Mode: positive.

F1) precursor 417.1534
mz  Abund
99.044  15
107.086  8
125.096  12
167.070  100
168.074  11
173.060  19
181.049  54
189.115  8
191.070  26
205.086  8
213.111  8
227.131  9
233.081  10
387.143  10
Assigned ions: 233.081 C13H13O4+, 191.070 C11H11O3+, 181.049 C9H9O4+, 173.060 C11H9O2+, 167.070 C9H11O3+, 99.044 C5H7O2+. C22H25O8+; most likely C22H24O8 as [M+H]+. No structure assigned. Observed at 233 s.
Ranked candidates: COc1cc(C2OCC3C(c4cc(OC)c5c(c4)OCO5)OCC23)cc(OC)c1O as [M+H]+ (7%) | COc1cc(C2OCC3C(c4cc(OC)c(O)c(OC)c4)OCC23)cc(C=O)c1O as [M+H]+ (4%) | Ciwujiatone, COc1cc(C(=O)C2COC(c3cc(OC)c(O)c(OC)c3)C2CO)cc(OC)c1O as [M+H-H2O]+ (4%) | 1-Acetoxypinoresinol, COc1cc(C2OCC3(OC(C)=O)C(c4ccc(O)c(OC)c4)OCC23)ccc1O as [M+H]+ (4%) | not listed (81%)

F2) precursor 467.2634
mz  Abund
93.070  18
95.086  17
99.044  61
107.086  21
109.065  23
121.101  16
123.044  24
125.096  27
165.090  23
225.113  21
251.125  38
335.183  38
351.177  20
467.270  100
Fragments with one fitting formula: 109.065 C7H9O+, 107.086 C8H11+, 99.044 C5H7O2+. Formula: undetermined. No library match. Observed at 233 s.

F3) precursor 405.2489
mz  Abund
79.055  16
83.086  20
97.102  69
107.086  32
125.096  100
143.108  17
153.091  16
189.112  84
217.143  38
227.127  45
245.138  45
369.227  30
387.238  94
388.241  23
Mass differences fit H2O to 387.238. Fragments: 387.238 C20H35O7+, 189.112 C9H17O4+. Ion formula probably C20H37O8+. Observed at 234 s.

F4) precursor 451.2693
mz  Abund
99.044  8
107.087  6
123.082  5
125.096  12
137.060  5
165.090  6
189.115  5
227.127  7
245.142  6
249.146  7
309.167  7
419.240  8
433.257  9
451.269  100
Fragments with one fitting formula: 99.044 C5H7O2+. Formula: undetermined. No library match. Observed at 236 s.

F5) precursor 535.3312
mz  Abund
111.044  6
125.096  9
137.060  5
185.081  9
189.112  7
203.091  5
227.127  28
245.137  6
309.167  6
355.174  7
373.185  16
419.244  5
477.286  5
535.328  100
Fragments with one fitting formula: 111.044 C6H7O2+. Formula: undetermined. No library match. Observed at 237 s.

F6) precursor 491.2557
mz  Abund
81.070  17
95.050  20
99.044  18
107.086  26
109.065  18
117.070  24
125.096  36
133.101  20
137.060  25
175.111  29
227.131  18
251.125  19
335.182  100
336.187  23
Fragments with one fitting formula: 117.070 C9H9+, 107.086 C8H11+, 95.050 C6H7O+. Formula: undetermined. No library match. Observed at 237 s.

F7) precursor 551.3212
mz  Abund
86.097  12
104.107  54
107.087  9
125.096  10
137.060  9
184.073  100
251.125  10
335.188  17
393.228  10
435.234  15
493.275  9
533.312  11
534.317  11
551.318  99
Mass differences fit H2O to 533.312. Fragments with one fitting formula: 104.107 C5H14NO+, 86.097 C5H12N+. Commonly read as 104.107 (choline), though other structures fit. Formula: undetermined. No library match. Observed at 238 s.

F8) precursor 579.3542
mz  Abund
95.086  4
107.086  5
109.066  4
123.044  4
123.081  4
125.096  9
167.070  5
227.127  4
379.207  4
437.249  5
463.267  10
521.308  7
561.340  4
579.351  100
Fragments with one fitting formula: 123.044 C7H7O2+, 107.086 C8H11+, 95.086 C7H11+. Formula: undetermined. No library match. Observed at 238 s.

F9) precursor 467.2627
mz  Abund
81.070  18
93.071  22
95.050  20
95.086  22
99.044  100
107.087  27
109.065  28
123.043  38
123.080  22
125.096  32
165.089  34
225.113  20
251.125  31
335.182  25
Fragments with one fitting formula: 109.065 C7H9O+, 99.044 C5H7O2+, 95.086 C7H11+. Formula: undetermined. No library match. Observed at 239 s.

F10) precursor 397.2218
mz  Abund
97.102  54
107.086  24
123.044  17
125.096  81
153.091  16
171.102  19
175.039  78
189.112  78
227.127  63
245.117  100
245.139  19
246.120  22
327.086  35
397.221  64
Ion formula probably C21H33O7+. Another ion of the same compound would help confirm this. Observed at 239 s.

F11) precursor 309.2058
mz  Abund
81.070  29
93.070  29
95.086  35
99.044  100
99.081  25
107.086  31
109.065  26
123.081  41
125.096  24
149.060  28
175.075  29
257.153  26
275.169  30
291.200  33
C18H29O4+; most likely C18H28O4 as [M+H]+. No structure assigned. Observed at 239 s.

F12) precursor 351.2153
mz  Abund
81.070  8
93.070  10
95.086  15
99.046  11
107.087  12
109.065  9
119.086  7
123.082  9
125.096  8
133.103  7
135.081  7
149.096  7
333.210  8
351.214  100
Fragments with one fitting formula: 109.065 C7H9O+, 95.086 C7H11+, 93.070 C7H9+. Formula: undetermined. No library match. Observed at 241 s.

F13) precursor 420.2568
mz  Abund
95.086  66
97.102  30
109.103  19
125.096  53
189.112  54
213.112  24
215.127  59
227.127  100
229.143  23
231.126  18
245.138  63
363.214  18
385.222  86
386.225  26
Ion formula probably C20H38NO8+. Observed at 243 s.

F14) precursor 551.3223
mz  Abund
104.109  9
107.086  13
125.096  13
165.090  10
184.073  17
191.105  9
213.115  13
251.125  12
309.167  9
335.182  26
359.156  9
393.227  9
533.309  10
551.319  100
Fragments with one fitting formula: 107.086 C8H11+. Formula: undetermined. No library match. Observed at 244 s.

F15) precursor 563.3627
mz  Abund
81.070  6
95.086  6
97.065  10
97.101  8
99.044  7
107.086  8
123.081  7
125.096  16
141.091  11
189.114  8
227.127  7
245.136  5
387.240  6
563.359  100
Fragments with one fitting formula: 141.091 C8H13O2+, 97.101 C7H13+, 97.065 C6H9O+. Formula: undetermined. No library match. Observed at 244 s.

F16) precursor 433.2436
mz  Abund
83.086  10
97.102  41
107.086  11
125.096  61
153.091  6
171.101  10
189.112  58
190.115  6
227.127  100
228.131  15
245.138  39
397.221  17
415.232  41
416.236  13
Probably not a sample metabolite as such: magnesium adduct ion, MgC18H39N3O5S+. Observed at 245 s.

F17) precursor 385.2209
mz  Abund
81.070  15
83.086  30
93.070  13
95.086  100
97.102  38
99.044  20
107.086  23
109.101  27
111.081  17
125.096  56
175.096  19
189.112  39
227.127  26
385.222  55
Ion formula probably C20H33O7+. Another ion of the same compound would help confirm this. Observed at 246 s.

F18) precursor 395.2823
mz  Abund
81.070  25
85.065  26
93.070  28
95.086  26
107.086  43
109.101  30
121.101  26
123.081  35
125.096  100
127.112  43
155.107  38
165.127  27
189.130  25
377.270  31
Fragments with one fitting formula: 155.107 C9H15O2+, 127.112 C8H15O+, 107.086 C8H11+. Candidate ion formulas, none certain: C20H43O5S+, score 0.18. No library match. Observed at 246 s.

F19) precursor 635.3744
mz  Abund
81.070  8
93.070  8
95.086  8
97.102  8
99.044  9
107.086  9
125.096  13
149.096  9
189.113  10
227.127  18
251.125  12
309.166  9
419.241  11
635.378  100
Fragments with one fitting formula: 149.096 C10H13O+, 107.086 C8H11+, 99.044 C5H7O2+. Formula: undetermined. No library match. Observed at 247 s.

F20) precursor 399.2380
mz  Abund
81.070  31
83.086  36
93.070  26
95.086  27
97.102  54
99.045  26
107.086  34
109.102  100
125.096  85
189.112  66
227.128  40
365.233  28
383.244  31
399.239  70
C21H35O7+; most likely C21H34O7 as [M+H]+. No structure assigned. Observed at 252 s.

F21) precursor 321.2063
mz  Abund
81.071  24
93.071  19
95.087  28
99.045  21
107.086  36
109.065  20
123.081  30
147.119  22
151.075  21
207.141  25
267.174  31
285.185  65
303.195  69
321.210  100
Mass differences fit H2O to 303.195, 2 H2O to 285.185, 3 H2O to 267.174. Fragments with one fitting formula: 109.065 C7H9O+, 107.086 C8H11+. Candidate ion formulas, none certain: C19H29O4+, score 0.89. The first would be C19H28O4 as [M+H]+. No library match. Observed at 254 s.

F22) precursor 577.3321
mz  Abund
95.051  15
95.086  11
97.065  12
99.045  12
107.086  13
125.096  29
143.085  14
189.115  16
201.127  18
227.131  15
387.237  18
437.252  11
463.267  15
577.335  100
Fragments with one fitting formula: 143.085 C11H11+, 107.086 C8H11+, 99.045 C5H7O2+. Formula: undetermined. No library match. Observed at 255 s.

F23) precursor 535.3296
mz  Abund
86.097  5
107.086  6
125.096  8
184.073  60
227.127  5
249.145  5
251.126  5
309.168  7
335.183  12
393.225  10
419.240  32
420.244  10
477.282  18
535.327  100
Fragments with one fitting formula: 107.086 C8H11+, 86.097 C5H12N+. Formula: undetermined. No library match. Observed at 255 s.

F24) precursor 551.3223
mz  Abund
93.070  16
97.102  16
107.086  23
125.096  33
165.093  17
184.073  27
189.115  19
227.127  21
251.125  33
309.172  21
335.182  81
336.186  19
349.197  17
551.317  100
Fragments with one fitting formula: 107.086 C8H11+, 97.102 C7H13+, 93.070 C7H9+. Formula: undetermined. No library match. Observed at 255 s.

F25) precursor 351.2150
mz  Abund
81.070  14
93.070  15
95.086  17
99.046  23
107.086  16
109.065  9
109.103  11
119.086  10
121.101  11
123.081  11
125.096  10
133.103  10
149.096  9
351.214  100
Fragments with one fitting formula: 107.086 C8H11+, 95.086 C7H11+, 93.070 C7H9+. Formula: undetermined. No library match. Observed at 256 s.

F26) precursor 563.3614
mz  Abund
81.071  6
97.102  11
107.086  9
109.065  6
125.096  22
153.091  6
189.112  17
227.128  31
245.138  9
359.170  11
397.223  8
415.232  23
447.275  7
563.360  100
Fragments with one fitting formula: 109.065 C7H9O+, 107.086 C8H11+, 97.102 C7H13+. Formula: undetermined. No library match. Observed at 259 s.

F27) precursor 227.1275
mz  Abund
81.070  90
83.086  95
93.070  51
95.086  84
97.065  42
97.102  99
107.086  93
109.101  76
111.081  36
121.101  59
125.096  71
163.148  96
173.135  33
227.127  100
Mass differences fit C5H8O4 to 95.086, C6H10O4 to 81.070. C12H19O4+; most likely C12H18O4 as [M+H]+. No structure assigned. Observed at 259 s.
Ranked candidates for C12H18O4 [M+H]+: C#CCOC(=O)CCCCCCCC(=O)O (in silico) (9%) | bis(prop-2-enyl) hexanedioate, C=CCOC(=O)CCCCC(=O)OCC=C (7%) | not listed (84%)

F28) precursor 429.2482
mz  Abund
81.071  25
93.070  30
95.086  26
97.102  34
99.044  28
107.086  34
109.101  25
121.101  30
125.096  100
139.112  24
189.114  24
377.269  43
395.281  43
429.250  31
Composition C22H37O8+; not identified further. This scan alone may not settle the call. Observed at 259 s.

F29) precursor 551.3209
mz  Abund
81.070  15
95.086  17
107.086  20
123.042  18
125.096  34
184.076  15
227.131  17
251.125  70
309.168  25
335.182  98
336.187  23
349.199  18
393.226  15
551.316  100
Fragments with one fitting formula: 107.086 C8H11+, 95.086 C7H11+, 81.070 C6H9+. Formula: undetermined. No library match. Observed at 261 s.

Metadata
Source given for the study: environmental samples
Acquired on: Q Exactive
Study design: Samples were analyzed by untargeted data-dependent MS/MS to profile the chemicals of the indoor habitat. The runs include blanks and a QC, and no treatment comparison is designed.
Extract: 50% ethanol swab
Setting: roommates apartment
Material: surface swab
Data set: MS Human Habitat Group 4
